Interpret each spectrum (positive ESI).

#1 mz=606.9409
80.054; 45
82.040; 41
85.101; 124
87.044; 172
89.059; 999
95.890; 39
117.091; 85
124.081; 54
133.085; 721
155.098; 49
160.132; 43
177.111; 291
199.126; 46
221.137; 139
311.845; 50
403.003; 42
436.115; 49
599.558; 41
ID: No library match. Formula: undetermined. The spectrum may be mixed. RT = 2.0 min CE 35.

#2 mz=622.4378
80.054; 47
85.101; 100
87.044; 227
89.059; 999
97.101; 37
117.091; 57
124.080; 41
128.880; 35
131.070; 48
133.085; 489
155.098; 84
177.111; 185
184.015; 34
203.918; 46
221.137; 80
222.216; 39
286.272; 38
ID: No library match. Formula: undetermined. The spectrum may be mixed. RT = 2.0 min CE 35.

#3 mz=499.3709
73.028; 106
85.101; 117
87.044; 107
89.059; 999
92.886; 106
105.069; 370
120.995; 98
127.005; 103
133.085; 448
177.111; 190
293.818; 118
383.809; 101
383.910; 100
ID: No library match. Formula: undetermined. The spectrum may be mixed. RT = 2.0 min CE 35.

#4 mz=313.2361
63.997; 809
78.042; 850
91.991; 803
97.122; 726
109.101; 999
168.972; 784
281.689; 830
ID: Likely formula C18H32O4 ([M+H]+, ion C18H33O4+). Much of the strong signal is not assigned to this ion. RT = 2.0 min CE 35.

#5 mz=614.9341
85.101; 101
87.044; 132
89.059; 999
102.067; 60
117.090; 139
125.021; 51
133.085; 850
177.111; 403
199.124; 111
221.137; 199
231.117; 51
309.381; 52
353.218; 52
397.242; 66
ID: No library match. Formula: undetermined. The spectrum may be mixed. RT = 2.0 min CE 35.

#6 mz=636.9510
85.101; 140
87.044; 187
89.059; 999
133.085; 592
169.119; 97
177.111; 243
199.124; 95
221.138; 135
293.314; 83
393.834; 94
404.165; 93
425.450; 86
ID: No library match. Formula: undetermined. The spectrum may be mixed. RT = 2.0 min CE 35.

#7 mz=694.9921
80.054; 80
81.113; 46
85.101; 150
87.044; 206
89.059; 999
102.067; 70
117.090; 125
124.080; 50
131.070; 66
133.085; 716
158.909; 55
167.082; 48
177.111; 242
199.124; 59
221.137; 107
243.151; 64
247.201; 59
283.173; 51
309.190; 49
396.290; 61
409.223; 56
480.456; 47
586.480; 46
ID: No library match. Formula: undetermined. RT = 2.0 min CE 35.

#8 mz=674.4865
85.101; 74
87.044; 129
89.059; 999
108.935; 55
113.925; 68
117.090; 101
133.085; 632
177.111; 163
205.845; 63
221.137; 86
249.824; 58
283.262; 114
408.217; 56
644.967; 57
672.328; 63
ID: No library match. Formula: undetermined. RT = 2.0 min CE 35.

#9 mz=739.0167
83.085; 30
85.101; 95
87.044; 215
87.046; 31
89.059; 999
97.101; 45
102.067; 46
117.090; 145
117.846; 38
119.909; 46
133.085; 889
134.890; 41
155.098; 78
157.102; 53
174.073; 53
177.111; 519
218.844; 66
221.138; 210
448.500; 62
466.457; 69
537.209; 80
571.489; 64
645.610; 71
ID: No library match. Formula: undetermined. The spectrum may be mixed. RT = 2.0 min CE 35.

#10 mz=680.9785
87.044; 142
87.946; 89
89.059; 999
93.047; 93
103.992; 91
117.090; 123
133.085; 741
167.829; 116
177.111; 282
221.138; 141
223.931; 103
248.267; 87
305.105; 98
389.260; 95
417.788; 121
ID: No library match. Formula: undetermined. The spectrum may be mixed. RT = 2.0 min CE 35.

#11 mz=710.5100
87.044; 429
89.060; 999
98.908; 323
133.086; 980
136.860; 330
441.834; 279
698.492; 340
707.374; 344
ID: Best ion formula, uncertain: C40H73NO7P+. RT = 2.1 min CE 35.
Assigned peaks: 87.044: C4H7O2+

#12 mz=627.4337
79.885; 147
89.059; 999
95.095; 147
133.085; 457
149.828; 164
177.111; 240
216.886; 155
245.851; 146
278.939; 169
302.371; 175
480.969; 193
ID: Best ion formula, uncertain: C33H65NaO7P+. This ion alone may not settle the call. RT = 2.1 min CE 35.

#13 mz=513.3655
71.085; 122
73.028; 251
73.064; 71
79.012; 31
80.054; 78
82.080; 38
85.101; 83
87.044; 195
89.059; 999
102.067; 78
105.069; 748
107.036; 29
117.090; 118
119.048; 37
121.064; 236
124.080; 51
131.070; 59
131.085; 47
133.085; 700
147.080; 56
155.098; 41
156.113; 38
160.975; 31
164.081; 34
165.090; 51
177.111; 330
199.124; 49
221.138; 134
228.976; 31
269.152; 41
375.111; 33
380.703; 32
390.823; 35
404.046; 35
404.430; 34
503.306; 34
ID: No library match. Formula: undetermined. The spectrum may be mixed. RT = 2.1 min CE 35.

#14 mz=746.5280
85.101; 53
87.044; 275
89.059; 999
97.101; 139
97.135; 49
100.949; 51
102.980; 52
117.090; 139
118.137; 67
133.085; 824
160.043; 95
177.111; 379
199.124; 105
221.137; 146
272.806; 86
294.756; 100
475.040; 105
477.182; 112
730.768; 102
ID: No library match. Formula: undetermined. The spectrum may be mixed. RT = 2.1 min CE 35.

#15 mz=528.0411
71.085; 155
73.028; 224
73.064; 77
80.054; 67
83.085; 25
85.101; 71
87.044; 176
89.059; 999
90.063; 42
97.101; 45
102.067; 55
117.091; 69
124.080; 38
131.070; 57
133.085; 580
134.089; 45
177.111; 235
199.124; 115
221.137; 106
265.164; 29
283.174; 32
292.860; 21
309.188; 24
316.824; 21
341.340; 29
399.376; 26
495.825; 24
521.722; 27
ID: Likely multiply charged ion. This ion alone may not settle the call. The spectrum may be mixed. RT = 2.1 min CE 35.

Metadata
Source: Homo sapiens
Acquired on: Obitrap ID-X Tribrid
Clinical group: deceased body donor
Method: HILIC, positive ESI, metabolomics
Time: 219 days post-mortem
Material: tibial bone
Decomposition stage: Skeletonised
Dataset: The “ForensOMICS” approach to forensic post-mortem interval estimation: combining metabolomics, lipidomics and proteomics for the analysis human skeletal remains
